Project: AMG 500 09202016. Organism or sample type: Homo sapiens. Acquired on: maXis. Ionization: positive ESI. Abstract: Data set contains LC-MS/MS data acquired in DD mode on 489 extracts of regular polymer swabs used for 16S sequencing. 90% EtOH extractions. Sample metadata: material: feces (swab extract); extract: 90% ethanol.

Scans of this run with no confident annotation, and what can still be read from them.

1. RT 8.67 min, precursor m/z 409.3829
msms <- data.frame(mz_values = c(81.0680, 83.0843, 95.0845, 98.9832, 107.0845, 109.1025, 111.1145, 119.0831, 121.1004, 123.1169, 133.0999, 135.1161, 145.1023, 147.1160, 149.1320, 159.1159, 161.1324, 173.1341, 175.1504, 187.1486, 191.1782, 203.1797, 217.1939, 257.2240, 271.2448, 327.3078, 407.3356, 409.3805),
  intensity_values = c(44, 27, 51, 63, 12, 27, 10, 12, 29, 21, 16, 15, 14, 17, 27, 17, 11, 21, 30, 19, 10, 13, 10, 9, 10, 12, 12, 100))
The ion is C30H49+.

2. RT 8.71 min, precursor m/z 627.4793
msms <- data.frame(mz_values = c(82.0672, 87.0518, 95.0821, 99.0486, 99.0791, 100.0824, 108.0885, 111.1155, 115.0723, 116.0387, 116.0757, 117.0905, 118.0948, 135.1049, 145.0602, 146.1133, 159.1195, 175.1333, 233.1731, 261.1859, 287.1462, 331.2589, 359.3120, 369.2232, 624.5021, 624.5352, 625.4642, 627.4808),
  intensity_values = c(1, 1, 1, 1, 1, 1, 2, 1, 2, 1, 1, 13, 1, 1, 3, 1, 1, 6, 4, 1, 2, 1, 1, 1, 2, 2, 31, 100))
Tentative composition C34H68NaO8+. Another ion of the same compound would help confirm this.

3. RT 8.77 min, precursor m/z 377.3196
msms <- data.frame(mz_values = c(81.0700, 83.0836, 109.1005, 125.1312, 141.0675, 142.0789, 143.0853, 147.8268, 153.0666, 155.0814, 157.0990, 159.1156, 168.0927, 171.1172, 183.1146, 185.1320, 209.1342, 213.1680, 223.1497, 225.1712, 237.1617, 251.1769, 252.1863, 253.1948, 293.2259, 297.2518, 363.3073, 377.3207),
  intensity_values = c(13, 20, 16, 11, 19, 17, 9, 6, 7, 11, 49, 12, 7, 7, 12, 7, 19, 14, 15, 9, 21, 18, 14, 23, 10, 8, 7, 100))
The ion is C28H41+. A better scan would help confirm this.

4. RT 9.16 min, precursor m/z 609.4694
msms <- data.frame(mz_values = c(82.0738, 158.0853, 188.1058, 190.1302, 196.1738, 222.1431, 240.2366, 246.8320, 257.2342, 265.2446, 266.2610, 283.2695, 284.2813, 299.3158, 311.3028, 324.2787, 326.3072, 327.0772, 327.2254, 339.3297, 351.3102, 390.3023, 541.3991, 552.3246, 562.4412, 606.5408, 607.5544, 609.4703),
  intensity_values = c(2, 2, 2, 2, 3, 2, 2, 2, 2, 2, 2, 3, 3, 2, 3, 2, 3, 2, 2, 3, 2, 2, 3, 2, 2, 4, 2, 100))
Tentative composition C34H66NaO7+. Another ion of the same compound would help confirm this.

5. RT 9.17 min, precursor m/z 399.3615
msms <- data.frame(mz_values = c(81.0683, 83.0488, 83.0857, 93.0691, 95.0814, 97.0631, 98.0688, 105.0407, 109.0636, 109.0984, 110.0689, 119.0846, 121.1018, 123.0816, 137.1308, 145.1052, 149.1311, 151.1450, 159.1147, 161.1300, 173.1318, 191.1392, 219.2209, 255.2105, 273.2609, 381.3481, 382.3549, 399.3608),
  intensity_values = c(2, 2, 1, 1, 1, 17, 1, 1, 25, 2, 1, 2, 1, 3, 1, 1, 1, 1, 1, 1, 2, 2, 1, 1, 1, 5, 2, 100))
The ion is C28H47O+. A better scan would help confirm this.

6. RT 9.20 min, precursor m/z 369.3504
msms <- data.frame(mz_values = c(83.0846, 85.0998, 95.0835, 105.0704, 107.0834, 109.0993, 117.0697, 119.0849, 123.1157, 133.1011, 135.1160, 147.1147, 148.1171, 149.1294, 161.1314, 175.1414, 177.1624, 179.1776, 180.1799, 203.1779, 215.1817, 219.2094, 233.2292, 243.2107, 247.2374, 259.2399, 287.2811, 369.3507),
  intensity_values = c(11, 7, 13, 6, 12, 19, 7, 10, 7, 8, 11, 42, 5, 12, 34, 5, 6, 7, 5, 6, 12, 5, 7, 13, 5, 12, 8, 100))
The ion is C27H45+. Possibly formed in the source.

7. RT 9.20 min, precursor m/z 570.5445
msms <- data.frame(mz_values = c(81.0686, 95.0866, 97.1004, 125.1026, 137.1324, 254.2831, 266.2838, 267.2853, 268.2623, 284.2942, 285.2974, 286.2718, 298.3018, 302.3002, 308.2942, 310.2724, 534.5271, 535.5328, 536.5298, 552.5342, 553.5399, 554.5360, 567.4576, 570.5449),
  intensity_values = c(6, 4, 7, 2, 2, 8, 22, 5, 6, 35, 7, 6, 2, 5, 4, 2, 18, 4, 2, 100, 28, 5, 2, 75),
  annotation = c("C6H9+", NA, "C7H13+", NA, NA, "C17H36N+", "C18H36N+", NA, "C17H34NO+", "C18H38NO+", NA, "C17H36NO2+", NA, NA, NA, NA, NA, NA, NA, "C35H70NO3+ (H2O lost)", NA, NA, NA, "C35H72NO4+ (precursor)"))
A weak lead: Cer 35:0;O3, C35H71NO4, [M+H]+. Estimated probability 0.52.

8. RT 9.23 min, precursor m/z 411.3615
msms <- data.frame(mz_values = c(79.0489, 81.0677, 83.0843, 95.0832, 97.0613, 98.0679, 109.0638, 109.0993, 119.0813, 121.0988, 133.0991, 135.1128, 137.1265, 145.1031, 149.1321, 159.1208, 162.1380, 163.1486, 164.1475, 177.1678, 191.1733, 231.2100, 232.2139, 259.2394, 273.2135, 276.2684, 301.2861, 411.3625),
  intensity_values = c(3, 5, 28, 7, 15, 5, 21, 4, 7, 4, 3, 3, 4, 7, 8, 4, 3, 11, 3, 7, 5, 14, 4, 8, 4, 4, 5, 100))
Tentative composition C29H47O+.

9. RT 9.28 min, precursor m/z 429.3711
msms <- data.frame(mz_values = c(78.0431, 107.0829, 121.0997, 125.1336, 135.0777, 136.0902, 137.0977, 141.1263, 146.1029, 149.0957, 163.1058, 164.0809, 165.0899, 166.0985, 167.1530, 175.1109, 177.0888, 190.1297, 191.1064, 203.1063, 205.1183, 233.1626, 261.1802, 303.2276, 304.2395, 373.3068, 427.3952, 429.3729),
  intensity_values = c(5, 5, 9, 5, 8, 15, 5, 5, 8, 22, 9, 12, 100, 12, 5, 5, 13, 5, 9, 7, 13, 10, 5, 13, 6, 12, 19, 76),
  annotation = c(NA, NA, "C9H13+", NA, NA, NA, NA, "C9H17O+", NA, "C10H13O+", NA, NA, "C10H13O2+", "C10H14O2+•", NA, "C12H15O+", NA, NA, "C12H15O2+", "C13H15O2+", NA, NA, NA, NA, NA, NA, NA, "C29H49O2+ (precursor)"))
Tentative composition C29H49O2+. Estimated probability 0.59.

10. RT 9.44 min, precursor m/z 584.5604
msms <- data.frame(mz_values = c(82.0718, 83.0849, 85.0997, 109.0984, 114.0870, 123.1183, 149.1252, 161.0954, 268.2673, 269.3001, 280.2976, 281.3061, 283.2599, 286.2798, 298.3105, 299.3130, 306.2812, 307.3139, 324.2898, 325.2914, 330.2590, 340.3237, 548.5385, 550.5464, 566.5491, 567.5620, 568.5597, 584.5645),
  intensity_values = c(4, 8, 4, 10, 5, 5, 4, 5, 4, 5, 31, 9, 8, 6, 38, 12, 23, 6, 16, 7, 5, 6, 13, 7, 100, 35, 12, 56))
Mass differences fit H2O to 566.5491, 2 H2O to 548.5385. Fragments with one fitting formula: 83.0849 C6H11+. Formula: undetermined. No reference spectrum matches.

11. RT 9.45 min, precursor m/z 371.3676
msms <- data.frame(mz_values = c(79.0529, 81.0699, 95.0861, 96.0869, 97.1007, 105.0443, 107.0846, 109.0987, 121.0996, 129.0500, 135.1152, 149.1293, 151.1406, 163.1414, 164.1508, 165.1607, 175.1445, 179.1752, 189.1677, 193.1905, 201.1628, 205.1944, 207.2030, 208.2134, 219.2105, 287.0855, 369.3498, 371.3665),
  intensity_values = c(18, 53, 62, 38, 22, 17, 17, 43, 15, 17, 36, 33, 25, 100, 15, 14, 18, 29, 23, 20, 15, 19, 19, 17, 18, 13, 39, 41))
Tentative composition C27H47+. Much of the strong signal is not assigned to this ion.

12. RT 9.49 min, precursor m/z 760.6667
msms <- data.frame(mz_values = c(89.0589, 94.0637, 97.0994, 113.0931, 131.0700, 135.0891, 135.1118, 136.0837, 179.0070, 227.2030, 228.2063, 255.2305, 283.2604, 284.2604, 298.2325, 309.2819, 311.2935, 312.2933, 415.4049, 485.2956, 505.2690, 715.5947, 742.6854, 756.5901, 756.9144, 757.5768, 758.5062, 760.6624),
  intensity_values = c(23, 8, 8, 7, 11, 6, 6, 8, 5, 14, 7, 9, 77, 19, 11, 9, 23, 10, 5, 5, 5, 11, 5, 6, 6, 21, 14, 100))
Tentative composition C44H90NO8+. A better scan would help confirm this.

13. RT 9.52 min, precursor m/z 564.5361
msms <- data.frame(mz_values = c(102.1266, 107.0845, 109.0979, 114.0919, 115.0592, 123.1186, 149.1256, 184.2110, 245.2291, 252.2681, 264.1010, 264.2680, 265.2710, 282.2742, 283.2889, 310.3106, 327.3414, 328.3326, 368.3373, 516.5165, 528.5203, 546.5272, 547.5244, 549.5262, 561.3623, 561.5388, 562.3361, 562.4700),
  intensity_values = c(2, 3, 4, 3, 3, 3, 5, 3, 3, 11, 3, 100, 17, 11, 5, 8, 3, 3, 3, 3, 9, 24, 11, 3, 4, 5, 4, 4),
  annotation = c(NA, NA, NA, NA, NA, NA, NA, NA, NA, "C17H34N+", NA, "C18H34N+", NA, NA, NA, NA, NA, NA, NA, NA, NA, NA, NA, NA, NA, NA, NA, NA))
C36H70NO3+; most likely C36H69NO3 as [M+H]+. No structure assigned. A better scan would help confirm this. Estimated probability 0.71.

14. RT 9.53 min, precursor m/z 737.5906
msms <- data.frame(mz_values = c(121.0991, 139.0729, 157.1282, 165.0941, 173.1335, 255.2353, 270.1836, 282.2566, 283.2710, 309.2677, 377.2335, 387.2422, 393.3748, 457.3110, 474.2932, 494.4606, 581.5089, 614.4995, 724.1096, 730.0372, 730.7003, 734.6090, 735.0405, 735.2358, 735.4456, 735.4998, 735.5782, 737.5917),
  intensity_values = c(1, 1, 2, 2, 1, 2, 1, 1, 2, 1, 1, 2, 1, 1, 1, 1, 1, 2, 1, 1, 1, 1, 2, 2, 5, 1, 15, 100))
Tentative composition C44H81O8+. A better scan would help confirm this.

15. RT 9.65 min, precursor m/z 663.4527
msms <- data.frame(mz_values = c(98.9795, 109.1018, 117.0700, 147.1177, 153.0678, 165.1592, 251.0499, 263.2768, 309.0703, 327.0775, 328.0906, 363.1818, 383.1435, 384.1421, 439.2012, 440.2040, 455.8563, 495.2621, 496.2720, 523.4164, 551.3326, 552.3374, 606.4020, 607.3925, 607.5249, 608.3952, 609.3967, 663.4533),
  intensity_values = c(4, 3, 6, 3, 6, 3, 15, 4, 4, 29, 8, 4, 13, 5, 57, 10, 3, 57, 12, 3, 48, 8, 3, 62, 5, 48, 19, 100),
  annotation = c(NA, NA, "C9H9+", NA, "C5H14O3P+", NA, NA, NA, NA, "C18H16O4P+", NA, NA, NA, NA, "C26H32O4P+", NA, NA, "C30H40O4P+", "C30H41O4P+•", NA, NA, NA, NA, NA, NA, "C38H57O4P+•", NA, "C42H64O4P+ (precursor)"))
Likely Tris(2,4-di-tert-butylphenyl)phosphate, CC(C)(C)c1ccc(OP(=O)(Oc2ccc(C(C)(C)C)cc2C(C)(C)C)Oc2ccc(C(C)(C)C)cc2C(C)(C)C)c(C(C)(C)C)c1 (C42H63O4P, [M+H]+). Likely class: Organic phosphoric acids and derivatives. Estimated probability 0.78.
Candidates for C42H63O4P [M+H]+, with the chance of each: Tris(2,4-di-tert-butylphenyl)phosphate, CC(C)(C)c1ccc(OP(=O)(Oc2ccc(C(C)(C)C)cc2C(C)(C)C)Oc2ccc(C(C)(C)C)cc2C(C)(C)C)c(C(C)(C)C)c1 78% | something else 22%

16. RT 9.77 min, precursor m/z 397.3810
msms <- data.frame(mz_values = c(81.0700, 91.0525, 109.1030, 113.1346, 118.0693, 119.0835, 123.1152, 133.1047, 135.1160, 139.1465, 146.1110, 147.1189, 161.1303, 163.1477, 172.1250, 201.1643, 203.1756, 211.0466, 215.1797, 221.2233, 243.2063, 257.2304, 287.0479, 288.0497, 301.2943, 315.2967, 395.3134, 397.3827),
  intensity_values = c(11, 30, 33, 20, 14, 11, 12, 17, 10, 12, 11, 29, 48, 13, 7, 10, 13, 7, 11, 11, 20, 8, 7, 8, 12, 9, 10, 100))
Tentative composition C29H49+. A better scan would help confirm this. Much of the strong signal is not assigned to this ion.

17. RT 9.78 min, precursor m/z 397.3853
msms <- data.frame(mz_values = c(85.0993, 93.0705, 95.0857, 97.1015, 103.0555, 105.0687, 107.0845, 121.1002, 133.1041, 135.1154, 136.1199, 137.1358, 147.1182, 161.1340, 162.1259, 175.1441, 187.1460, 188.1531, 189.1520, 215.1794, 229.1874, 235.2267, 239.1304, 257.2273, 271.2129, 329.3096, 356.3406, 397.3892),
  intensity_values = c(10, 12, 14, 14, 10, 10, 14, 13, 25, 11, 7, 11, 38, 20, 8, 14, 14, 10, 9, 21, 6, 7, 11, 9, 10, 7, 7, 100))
Fragments with one fitting formula: 121.1002 C9H13+, 107.0845 C8H11+, 95.0857 C7H11+. Formula: undetermined. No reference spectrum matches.

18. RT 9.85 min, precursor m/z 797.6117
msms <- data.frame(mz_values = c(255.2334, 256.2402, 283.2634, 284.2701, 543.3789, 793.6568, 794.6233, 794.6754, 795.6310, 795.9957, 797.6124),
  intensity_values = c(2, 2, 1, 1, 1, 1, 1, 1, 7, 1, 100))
Tentative composition C44H86NaO10+. Another ion of the same compound would help confirm this.

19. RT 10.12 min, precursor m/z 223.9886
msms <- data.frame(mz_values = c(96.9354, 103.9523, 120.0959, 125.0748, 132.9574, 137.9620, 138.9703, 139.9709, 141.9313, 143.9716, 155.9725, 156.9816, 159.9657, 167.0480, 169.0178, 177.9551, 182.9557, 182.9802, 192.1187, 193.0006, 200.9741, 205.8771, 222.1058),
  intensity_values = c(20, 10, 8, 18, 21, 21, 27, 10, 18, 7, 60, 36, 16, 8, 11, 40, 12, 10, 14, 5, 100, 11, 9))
Reads as inorganic or metal-containing ion. Estimated probability 0.65.
